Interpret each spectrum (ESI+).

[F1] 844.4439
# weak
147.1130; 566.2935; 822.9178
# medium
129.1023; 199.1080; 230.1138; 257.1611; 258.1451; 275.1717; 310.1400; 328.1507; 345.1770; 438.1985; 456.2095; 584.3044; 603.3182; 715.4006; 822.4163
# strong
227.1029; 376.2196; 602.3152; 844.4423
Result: Best ion formula, uncertain: C36H62N9O14+. Confidence 0.68. RT 1.9 min.
Peaks:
- 844.4423: C36H62N9O14+ precursor
- 310.1400: C14H20N3O5+
- 275.1717: C11H23N4O4+
- 258.1451: C11H20N3O4+
- 257.1611: C11H21N4O3+
- 230.1138: C9H16N3O4+
- 227.1029: C10H15N2O4+
- 199.1080: C9H15N2O3+
- 147.1130: C6H15N2O2+

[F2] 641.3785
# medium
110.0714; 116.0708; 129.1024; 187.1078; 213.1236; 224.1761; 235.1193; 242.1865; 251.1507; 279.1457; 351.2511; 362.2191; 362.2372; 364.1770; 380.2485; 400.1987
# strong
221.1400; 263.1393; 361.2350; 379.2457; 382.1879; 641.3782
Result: Likely formula C32H48N8O6 ([M+H]+, ion C32H49N8O6+). Likely class: Polypeptides. Confidence 0.90. RT 1.9 min.
Candidates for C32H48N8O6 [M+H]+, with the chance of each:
- CCC(C)C(NC(=O)C(N)CCCCN)C(=O)NC(Cc1cnc[nH]1)C(=O)N1CCCC1C(=O)NC(Cc1ccccc1)C(=O)O (0.21)
- none of these (0.79)
Peaks:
- 641.3782: C32H49N8O6+ precursor
- 400.1987: C20H26N5O4+
- 382.1879: C20H24N5O3+
- 379.2457: C18H31N6O3+
- 362.2191: C18H28N5O3+
- 351.2511: C17H31N6O2+
- 279.1457: C13H19N4O3+
- 263.1393: C14H19N2O3+
- 251.1507: C12H19N4O2+
- 242.1865: C12H24N3O2+
- 235.1193: C11H15N4O2+
- 224.1761: C12H22N3O+
- 213.1236: C10H17N2O3+
- 187.1078: C8H15N2O3+
- 116.0708: C5H10NO2+
- 110.0714: C5H8N3+

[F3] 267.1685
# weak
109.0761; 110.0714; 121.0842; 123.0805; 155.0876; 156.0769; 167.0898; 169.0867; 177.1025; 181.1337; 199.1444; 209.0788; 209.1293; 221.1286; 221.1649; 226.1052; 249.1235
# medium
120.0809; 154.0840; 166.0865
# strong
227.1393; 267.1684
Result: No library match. No confident formula. Small ions: 123.0805 C8H11O+, 120.0809 C8H10N+, 109.0761 C6H9N2+. Commonly read as 120.0809 (phenylalanine immonium), though other structures fit. RT 1.9 min.

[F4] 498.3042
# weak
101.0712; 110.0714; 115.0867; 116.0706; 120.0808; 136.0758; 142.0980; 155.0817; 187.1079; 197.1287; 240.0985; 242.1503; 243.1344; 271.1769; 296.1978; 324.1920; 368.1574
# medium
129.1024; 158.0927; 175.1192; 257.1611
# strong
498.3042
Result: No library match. No confident formula. Small ions: 158.0927 C6H12N3O2+, 155.0817 C7H11N2O2+, 136.0758 C8H10NO+, 120.0808 C8H10N+, 116.0706 C5H10NO2+, 115.0867 C5H11N2O+, 110.0714 C5H8N3+, 101.0712 C4H9N2O+. RT 1.9 min.

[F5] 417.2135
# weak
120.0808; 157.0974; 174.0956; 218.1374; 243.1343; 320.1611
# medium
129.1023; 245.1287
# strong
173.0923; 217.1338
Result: [M+H]+ of C21H28N4O5; a weak lead is O=C(O)CNC(=O)C1CCCN1C(=O)C(Cc1ccccc1)NC(=O)C1CCCN1 or something close to it. Confidence 0.52. RT 1.9 min.
Candidates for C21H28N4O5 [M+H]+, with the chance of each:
- O=C(O)CNC(=O)C1CCCN1C(=O)C(Cc1ccccc1)NC(=O)C1CCCN1 (0.32)
- none of these (0.68)
Peaks:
- 320.1611: C16H22N3O4+ (C5H7NO lost)
- 245.1287: C14H17N2O2+
- 217.1338: C13H17N2O+
- 173.0923: C7H13N2O3+

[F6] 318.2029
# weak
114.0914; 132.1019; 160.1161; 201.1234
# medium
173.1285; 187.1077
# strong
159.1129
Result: Likely formula C14H27N3O5 ([M+H]+, ion C14H28N3O5+). Likely class: Carboxylic acids and derivatives. Confidence 1.00. RT 1.9 min.
Candidates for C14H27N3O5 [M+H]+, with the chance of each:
- Ser-Val-Leu, CC(C)CC(NC(=O)C(NC(=O)C(N)CO)C(C)C)C(=O)O (0.25)
- Ser-Val-Ile, CCC(C)C(NC(=O)C(NC(=O)C(N)CO)C(C)C)C(=O)O (0.12)
- none of these (0.63)
Peaks:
- 187.1077: C8H15N2O3+
- 173.1285: C8H17N2O2+
- 159.1129: C7H15N2O2+
- 132.1019: C6H14NO2+

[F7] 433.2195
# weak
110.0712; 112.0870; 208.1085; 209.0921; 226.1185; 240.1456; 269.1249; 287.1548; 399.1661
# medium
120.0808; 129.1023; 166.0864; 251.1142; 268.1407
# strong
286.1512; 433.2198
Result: Likely formula C20H28N6O5 ([M+H]+, ion C20H29N6O5+). Likely class: Polypeptides. Confidence 0.87. RT 2.0 min.
Peaks:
- 433.2198: C20H29N6O5+ precursor
- 286.1512: C11H20N5O4+
- 268.1407: C11H18N5O3+
- 251.1142: C11H15N4O3+
- 240.1456: C10H18N5O2+
- 209.0921: C10H13N2O3+
- 166.0864: C9H12NO2+
- 120.0808: C8H10N+

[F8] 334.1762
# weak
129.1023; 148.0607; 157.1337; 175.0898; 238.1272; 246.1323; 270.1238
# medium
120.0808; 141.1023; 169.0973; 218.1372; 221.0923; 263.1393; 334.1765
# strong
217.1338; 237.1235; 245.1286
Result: [M+H]+ of C17H23N3O4; a weak lead is Pro-Phe-Ala, CC(NC(=O)C(Cc1ccccc1)NC(=O)C1CCCN1)C(=O)O or something close to it. Likely class: Polypeptides. Confidence 0.52. RT 2.0 min.
Candidates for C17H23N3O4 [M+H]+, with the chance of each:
- Pro-Phe-Ala, CC(NC(=O)C(Cc1ccccc1)NC(=O)C1CCCN1)C(=O)O (0.34)
- none of these (0.66)
Peaks:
- 334.1765: C17H24N3O4+ precursor
- 263.1393: C14H19N2O3+ (C3H5NO lost)
- 245.1286: C14H17N2O2+ (C3H7NO2 lost)
- 237.1235: C12H17N2O3+ (C5H7NO lost)
- 221.0923: C11H13N2O3+
- 217.1338: C13H17N2O+
- 169.0973: C8H13N2O2+
- 141.1023: C7H13N2O+
- 120.0808: C8H10N+

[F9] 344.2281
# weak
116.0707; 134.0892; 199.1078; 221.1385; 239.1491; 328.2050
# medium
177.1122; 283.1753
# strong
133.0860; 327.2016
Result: Likely heptaethylene glycol, OCCOCCOCCOCCOCCOCCOCCO (C14H30O8, [M+NH4]+). Likely class: Organooxygen compounds. Confidence 0.80. RT 2.0 min.
Candidates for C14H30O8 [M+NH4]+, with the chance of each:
- heptaethylene glycol, OCCOCCOCCOCCOCCOCCOCCO (0.80)
- none of these (0.20)
Peaks:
- 327.2016: C14H31O8+ (NH3 lost)
- 283.1753: C12H27O7+ (C2H7NO lost)
- 239.1491: C10H23O6+
- 177.1122: C8H17O4+
- 133.0860: C6H13O3+

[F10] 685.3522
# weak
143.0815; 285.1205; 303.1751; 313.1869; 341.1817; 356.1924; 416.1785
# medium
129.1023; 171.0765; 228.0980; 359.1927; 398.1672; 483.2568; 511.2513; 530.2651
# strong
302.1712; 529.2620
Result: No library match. No confident formula. Small ions: 171.0765 C7H11N2O3+. RT 2.0 min.

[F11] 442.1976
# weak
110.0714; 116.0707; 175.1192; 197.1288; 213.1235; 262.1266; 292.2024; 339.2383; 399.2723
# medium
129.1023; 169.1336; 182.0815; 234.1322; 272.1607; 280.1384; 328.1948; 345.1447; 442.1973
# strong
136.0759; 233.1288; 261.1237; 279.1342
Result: [M+H]+ of C23H27N3O6; a weak lead is Pro-Tyr-Tyr, O=C(O)C(Cc1ccc(O)cc1)NC(=O)C(Cc1ccc(O)cc1)NC(=O)C1CCCN1 or something close to it. Likely class: Polypeptides. Confidence 0.52. RT 2.0 min.
Candidates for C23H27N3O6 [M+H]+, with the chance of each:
- Pro-Tyr-Tyr, O=C(O)C(Cc1ccc(O)cc1)NC(=O)C(Cc1ccc(O)cc1)NC(=O)C1CCCN1 (0.38)
- none of these (0.62)
Peaks:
- 442.1973: C23H28N3O6+ precursor
- 345.1447: C18H21N2O5+ (C5H7NO lost)
- 279.1342: C14H19N2O4+
- 272.1607: C12H22N3O4+
- 261.1237: C14H17N2O3+
- 233.1288: C13H17N2O2+
- 197.1288: C10H17N2O2+
- 182.0815: C9H12NO3+
- 169.1336: C9H17N2O+
- 136.0759: C8H10NO+

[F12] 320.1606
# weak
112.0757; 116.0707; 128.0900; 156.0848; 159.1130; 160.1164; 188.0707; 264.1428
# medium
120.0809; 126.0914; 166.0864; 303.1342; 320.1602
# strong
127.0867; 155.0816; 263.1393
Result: Likely Gly-Pro-Phe, NCC(=O)N1CCCC1C(=O)NC(Cc1ccccc1)C(=O)O or a close isomer (C16H21N3O4, [M+H]+). Likely class: Polypeptides. Confidence 0.74. RT 2.0 min.
Candidates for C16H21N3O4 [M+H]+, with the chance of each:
- Gly-Pro-Phe, NCC(=O)N1CCCC1C(=O)NC(Cc1ccccc1)C(=O)O (0.74)
- none of these (0.26)
Peaks:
- 320.1602: C16H22N3O4+ precursor
- 303.1342: C16H19N2O4+ (NH3 lost)
- 263.1393: C14H19N2O3+ (C2H3NO lost)
- 166.0864: C9H12NO2+
- 155.0816: C7H11N2O2+
- 127.0867: C6H11N2O+
- 126.0914: C7H12NO+
- 120.0809: C8H10N+

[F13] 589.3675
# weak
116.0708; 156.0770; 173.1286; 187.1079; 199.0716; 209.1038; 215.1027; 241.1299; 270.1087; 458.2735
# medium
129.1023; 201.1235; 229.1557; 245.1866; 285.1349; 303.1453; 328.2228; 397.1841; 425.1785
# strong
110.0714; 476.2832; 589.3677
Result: Likely formula C25H48N8O8 ([M+H]+, ion C25H49N8O8+). Confidence 0.85. RT 2.0 min.
Peaks:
- 589.3677: C25H49N8O8+ precursor
- 476.2832: C19H38N7O7+
- 397.1841: C18H27N3O7+•
- 328.2228: C16H30N3O4+
- 285.1349: C15H17N4O2+
- 270.1087: C11H16N3O5+
- 245.1866: C12H25N2O3+
- 241.1299: C10H17N4O3+
- 229.1557: C11H21N2O3+
- 215.1027: C9H15N2O4+
- 209.1038: C9H13N4O2+
- 201.1235: C9H17N2O3+
- 199.0716: C8H11N2O4+
- 187.1079: C8H15N2O3+
- 173.1286: C8H17N2O2+
- 156.0770: C6H10N3O2+
- 116.0708: C5H10NO2+
- 110.0714: C5H8N3+

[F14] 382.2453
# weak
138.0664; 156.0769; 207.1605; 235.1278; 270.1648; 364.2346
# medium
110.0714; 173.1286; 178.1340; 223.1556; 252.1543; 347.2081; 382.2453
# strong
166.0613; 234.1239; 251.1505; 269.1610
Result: [M+H]+ of C18H31N5O4; a weak lead is CCC(C)C(N)C(=O)NC(Cc1cnc[nH]1)C(=O)NC(CC(C)C)C(=O)O or something close to it. Likely class: Polypeptides. Confidence 0.52. RT 2.0 min.
Peaks:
- 382.2453: C18H32N5O4+ precursor
- 364.2346: C18H30N5O3+ (H2O lost)
- 347.2081: C18H27N4O3+ (H2O + NH3 lost)
- 269.1610: C12H21N4O3+
- 251.1505: C12H19N4O2+
- 234.1239: C12H16N3O2+
- 223.1556: C11H19N4O+
- 178.1340: C10H16N3+
- 173.1286: C8H17N2O2+
- 166.0613: C7H8N3O2+
- 110.0714: C5H8N3+

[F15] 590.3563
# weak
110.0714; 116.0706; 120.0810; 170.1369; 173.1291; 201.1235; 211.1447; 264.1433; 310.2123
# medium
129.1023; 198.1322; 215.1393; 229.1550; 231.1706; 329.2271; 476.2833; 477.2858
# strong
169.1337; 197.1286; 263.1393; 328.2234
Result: Likely formula C30H47N5O7 ([M+H]+, ion C30H48N5O7+). Confidence 0.88. RT 2.1 min.
Peaks:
- 328.2234: C16H30N3O4+
- 263.1393: C14H19N2O3+
- 231.1706: C11H23N2O3+
- 229.1550: C11H21N2O3+
- 215.1393: C10H19N2O3+
- 197.1286: C10H17N2O2+
- 169.1337: C9H17N2O+
- 116.0706: C5H10NO2+

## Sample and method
Organism: Paenibacillus sp. OK003
Mass spectrometer: Q Exactive
Preparation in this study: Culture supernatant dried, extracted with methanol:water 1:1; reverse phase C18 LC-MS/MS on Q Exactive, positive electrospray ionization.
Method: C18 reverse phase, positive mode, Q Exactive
Material: culture supernatant
Strain: Paenibacillus sp. OK003
Extract: methanol-water (1:1)
Medium: R2A
Project: Populus trees 153 microbial isolates
